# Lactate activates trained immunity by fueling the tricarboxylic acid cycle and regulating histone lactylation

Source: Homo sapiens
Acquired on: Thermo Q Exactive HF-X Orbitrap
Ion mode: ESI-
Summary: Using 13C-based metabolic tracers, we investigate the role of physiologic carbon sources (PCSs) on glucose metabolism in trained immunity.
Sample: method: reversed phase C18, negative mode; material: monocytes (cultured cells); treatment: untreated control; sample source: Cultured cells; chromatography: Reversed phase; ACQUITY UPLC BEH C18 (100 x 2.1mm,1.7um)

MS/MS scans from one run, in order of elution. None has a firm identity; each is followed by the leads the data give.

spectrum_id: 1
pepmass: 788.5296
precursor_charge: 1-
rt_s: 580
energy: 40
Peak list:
72.0004: 135
78.9593: 492 O3P-
78.9899: 129
115.1287: 180
137.0181: 138
139.8663: 133
159.0802: 143
163.0018: 161 CH8O7P-
176.9958: 135 C5H6O5P-
234.1032: 167
241.2177: 283 C15H29O2-
271.0721: 132
279.2333: 999 C18H31O2-
303.8051: 488
329.2497: 740 C22H33O2-
386.7036: 163
601.9612: 166
728.5278: 280
737.7703: 329
737.8351: 251
788.5268: 360 C45H75NO8P- (precursor)
Ion C45H75NO8P-, likely [M-H]- of C45H76NO8P; structure open. Likely class: Glycerophospholipids. (p = 0.80)

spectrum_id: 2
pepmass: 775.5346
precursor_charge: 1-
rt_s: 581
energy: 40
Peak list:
59.0139: 43 C2H3O2-
78.9593: 307 O3P-
125.0014: 82 C2H6O4P-
181.0277: 55 C5H10O5P-
283.2442: 283 C21H31-
283.2654: 738 C18H35O2-
303.7941: 89
327.2338: 999 C22H31O2-
465.2999: 152
775.5321: 179 C45H76O8P- (precursor)
[M-H]- of C45H77O8P; a weak lead is CCC=CCC=CCC=CCC=CCC=CCCCC(=O)OC(COC(=O)CCCCCCCCCC=CCCCCCCCC)COP(=O)(O)OCC or something close to it. Likely class: Glycerophospholipids. (p = 0.53).
Possible structures for C45H77O8P [M-H]- (probability): CCC=CCC=CCC=CCC=CCC=CCC=CCCC(=O)OC(COC(=O)CCCCCCCCCCCCCCCCC)COP(=O)(O)OCC 0.30; CCC=CCC=CCC=CCC=CCC=CCCCC(=O)OC(COC(=O)CCCCCCCCCC=CCCCCCCCC)COP(=O)(O)OCC 0.07; CCC=CCC=CCC=CCC=CCC=CCC=CCCC(=O)OCC(COP(=O)(O)OCC)OC(=O)CCCCCCCCCCCCCCCCC (in silico) 0.05; other 0.58

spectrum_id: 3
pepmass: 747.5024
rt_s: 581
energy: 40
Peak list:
78.9593: 999 O3P-
168.0438: 288 C8H8O4-•
687.5497: 433
Ion C43H72O8P-, likely [M-H]- of C43H73O8P; structure open. (p = 0.89) The spectrum may be mixed.
Possible structures for C43H73O8P [M-H]- (probability): CCC=CCC=CCC=CCC=CCC=CCC=CCCC(=O)OC(COC(=O)CCCCCCCCCCCCCCC)COP(=O)(O)OCC 0.22; CCC=CCC=CCC=CCC=CCC=CCCCC(=O)OC(COC(=O)CCCCCCCC=CCCCCCCCC)COP(=O)(O)OCC 0.07; CCC=CCC=CCC=CCC=CCC=CCC=CCCC(=O)OC(COC(=O)CCCCCCCCCCCCCCCC)COP(=O)(O)OC 0.06; CCC=CCC=CCC=CCC=CCC=CCC=CCCC(=O)OCC(COP(=O)(O)OCC)OC(=O)CCCCCCCCCCCCCCC (in silico) 0.03; other 0.62

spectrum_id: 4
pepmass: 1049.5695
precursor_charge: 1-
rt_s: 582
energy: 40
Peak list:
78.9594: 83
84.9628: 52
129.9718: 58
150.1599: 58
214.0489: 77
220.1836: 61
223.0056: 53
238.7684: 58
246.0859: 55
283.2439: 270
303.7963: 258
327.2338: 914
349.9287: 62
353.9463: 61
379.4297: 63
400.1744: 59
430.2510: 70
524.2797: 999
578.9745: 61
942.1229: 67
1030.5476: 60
Best ion formula, uncertain: C54H87N2O14P2-. Some main peaks are unassigned, so the spectrum may be mixed.

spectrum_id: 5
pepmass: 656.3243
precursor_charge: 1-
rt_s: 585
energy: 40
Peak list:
59.0139: 102 C2H3O2-
78.9593: 980 O3P-
89.0247: 98 C3H5O3-
94.0893: 55
96.9097: 61
129.0321: 65 C2H10O4P-
140.0122: 189 C2H7NO4P-
152.9965: 617 C3H6O5P-
156.1568: 64
191.8303: 62
196.0387: 435 C5H11NO5P-
268.0600: 343 C8H15NO7P-
283.2440: 193 C21H31-
303.7964: 293
327.2334: 565 C22H31O2-
352.3254: 61
460.5616: 66
490.4162: 66
524.2797: 999 C27H43NO7P- loss of C5H8O4
566.2915: 97 C29H45NO8P- loss of C3H6O3
656.3234: 882 C32H51NO11P- (precursor)
Best ion formula, uncertain: C32H51NO11P-. (p = 0.77)

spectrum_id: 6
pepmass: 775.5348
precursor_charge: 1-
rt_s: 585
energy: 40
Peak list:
59.0139: 48 C2H3O2-
78.9592: 359 O3P-
125.0015: 110 C2H6O4P-
152.9966: 43 C3H6O5P-
181.0278: 55 C5H10O5P-
283.2440: 320 C21H31-
283.2650: 911 C18H35O2-
303.7877: 42
303.8093: 80
327.2339: 999 C22H31O2-
465.3004: 162
775.5362: 175 C45H76O8P- (precursor)
[M-H]- of C45H77O8P; a weak lead is CCC=CCC=CCC=CCC=CCC=CCCCC(=O)OC(COC(=O)CCCCCCCCCC=CCCCCCCCC)COP(=O)(O)OCC or something close to it. (p = 0.53).
Possible structures for C45H77O8P [M-H]- (probability): CCC=CCC=CCC=CCC=CCC=CCC=CCCC(=O)OC(COC(=O)CCCCCCCCCCCCCCCCC)COP(=O)(O)OCC 0.30; CCC=CCC=CCC=CCC=CCC=CCCCC(=O)OC(COC(=O)CCCCCCCCCC=CCCCCCCCC)COP(=O)(O)OCC 0.07; CCC=CCC=CCC=CCC=CCC=CCC=CCCC(=O)OCC(COP(=O)(O)OCC)OC(=O)CCCCCCCCCCCCCCCCC (in silico) 0.05; other 0.58

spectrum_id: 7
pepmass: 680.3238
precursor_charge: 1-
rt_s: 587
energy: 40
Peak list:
78.9591: 62 O3P-
101.0247: 96 C4H5O3-
112.9860: 999 C2H2NaO4-
176.8245: 42
303.8007: 163
Best ion formula, uncertain: C32H52NNaO11P-. Another ion of the same compound would help confirm this. (p = 0.55)

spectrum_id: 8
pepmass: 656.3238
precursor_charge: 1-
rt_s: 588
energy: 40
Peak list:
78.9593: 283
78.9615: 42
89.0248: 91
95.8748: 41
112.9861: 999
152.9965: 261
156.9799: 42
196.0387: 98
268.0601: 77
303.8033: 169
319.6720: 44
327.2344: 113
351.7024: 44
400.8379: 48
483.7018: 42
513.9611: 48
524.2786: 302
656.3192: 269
Precursor loses C5H8O4 to 524.2786. Formula: undetermined. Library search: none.

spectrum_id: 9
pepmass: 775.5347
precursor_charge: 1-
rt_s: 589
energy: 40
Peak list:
59.0139: 55 C2H3O2-
78.9592: 325 O3P-
125.0015: 92 C2H6O4P-
181.0276: 41 C5H10O5P-
229.1972: 41 C17H25-
283.2441: 278 C21H31-
283.2650: 650 C18H35O2-
303.8099: 46
327.2337: 999 C22H31O2-
465.2994: 125 C23H46O7P-
715.5773: 49
775.5333: 186 C45H76O8P- (precursor)
[M-H]- of C45H77O8P; a weak lead is CCC=CCC=CCC=CCC=CCC=CCCCC(=O)OC(COC(=O)CCCCCCCCCC=CCCCCCCCC)COP(=O)(O)OCC or something close to it. (p = 0.53).
Possible structures for C45H77O8P [M-H]- (probability): CCC=CCC=CCC=CCC=CCC=CCC=CCCC(=O)OC(COC(=O)CCCCCCCCCCCCCCCCC)COP(=O)(O)OCC 0.30; CCC=CCC=CCC=CCC=CCC=CCCCC(=O)OC(COC(=O)CCCCCCCCCC=CCCCCCCCC)COP(=O)(O)OCC 0.07; CCC=CCC=CCC=CCC=CCC=CCC=CCCC(=O)OCC(COP(=O)(O)OCC)OC(=O)CCCCCCCCCCCCCCCCC (in silico) 0.05; other 0.58

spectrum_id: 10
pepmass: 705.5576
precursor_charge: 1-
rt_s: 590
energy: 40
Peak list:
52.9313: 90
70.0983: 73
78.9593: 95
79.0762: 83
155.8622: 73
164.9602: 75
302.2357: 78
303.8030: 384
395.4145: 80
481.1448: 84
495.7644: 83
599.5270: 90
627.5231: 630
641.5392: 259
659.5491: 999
Precursor loses CH2O2 to 659.5491, CH2O2 + H2O to 641.5392. Formula: undetermined. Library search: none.

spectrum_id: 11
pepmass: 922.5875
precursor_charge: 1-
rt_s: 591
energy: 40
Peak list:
78.9593: 940 O3P-
112.9859: 361
135.1478: 313
173.8156: 252
197.0527: 300
283.2646: 732 C18H35O2-
303.7960: 999
327.2342: 788 C22H31O2-
653.0050: 312
742.9111: 314
790.5439: 357 C45H77NO8P- loss of C5H8O4
800.0474: 289
922.5875: 845 C50H85NO12P- (precursor)
Best ion formula, uncertain: C50H85NO12P-. (p = 0.76)

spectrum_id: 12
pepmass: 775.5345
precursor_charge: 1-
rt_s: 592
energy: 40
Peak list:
78.9592: 526 O3P-
125.0012: 96 C2H6O4P-
152.9964: 45 C3H6O5P-
168.0434: 90
181.0278: 60 C5H10O5P-
283.2444: 305 C21H31-
283.2652: 783 C18H35O2-
303.7915: 48
327.2337: 999 C22H31O2-
465.2991: 154 C23H46O7P-
715.5804: 154
775.5353: 191 C45H76O8P- (precursor)
[M-H]- of C45H77O8P; a weak lead is CCC=CCC=CCC=CCC=CCC=CCCCC(=O)OC(COC(=O)CCCCCCCCCC=CCCCCCCCC)COP(=O)(O)OCC or something close to it. Likely class: Glycerophospholipids. (p = 0.53).
Possible structures for C45H77O8P [M-H]- (probability): CCC=CCC=CCC=CCC=CCC=CCC=CCCC(=O)OC(COC(=O)CCCCCCCCCCCCCCCCC)COP(=O)(O)OCC 0.30; CCC=CCC=CCC=CCC=CCC=CCCCC(=O)OC(COC(=O)CCCCCCCCCC=CCCCCCCCC)COP(=O)(O)OCC 0.07; CCC=CCC=CCC=CCC=CCC=CCC=CCCC(=O)OCC(COP(=O)(O)OCC)OC(=O)CCCCCCCCCCCCCCCCC (in silico) 0.05; other 0.58

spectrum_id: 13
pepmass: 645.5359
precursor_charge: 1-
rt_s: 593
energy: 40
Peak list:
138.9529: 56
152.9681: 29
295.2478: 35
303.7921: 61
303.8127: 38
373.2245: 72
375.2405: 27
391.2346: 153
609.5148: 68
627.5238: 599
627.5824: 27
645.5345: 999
Reads as inorganic or metal-containing ion. (p = 0.80)

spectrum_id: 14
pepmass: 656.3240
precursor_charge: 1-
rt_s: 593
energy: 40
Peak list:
59.0139: 999 C2H3O2-
74.0736: 168
78.9592: 809 O3P-
152.9964: 850 C3H6O5P-
157.8987: 185
169.1498: 173
190.9704: 180 C4HNO8-•
196.0386: 331 C5H11NO5P-
277.1802: 222 C17H25O3-
303.7996: 929
323.2602: 566 C20H35O3-
327.2343: 398 C22H31O2-
336.7157: 168
438.2575: 183 C31H34O2-•
524.2789: 482 C27H43NO7P- loss of C5H8O4
637.7317: 221
656.3217: 395 C32H51NO11P- (precursor)
Best ion formula, uncertain: C32H51NO11P-. A better scan would help confirm this. (p = 0.76)

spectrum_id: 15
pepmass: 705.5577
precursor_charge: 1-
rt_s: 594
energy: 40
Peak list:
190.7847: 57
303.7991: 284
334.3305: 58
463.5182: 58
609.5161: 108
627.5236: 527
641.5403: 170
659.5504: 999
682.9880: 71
Precursor loses CH2O2 to 659.5504, CH2O2 + H2O to 641.5403. Ranked ion formulas (unconfirmed): C38H78N2O7P- (score 0.17, explains 62%). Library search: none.
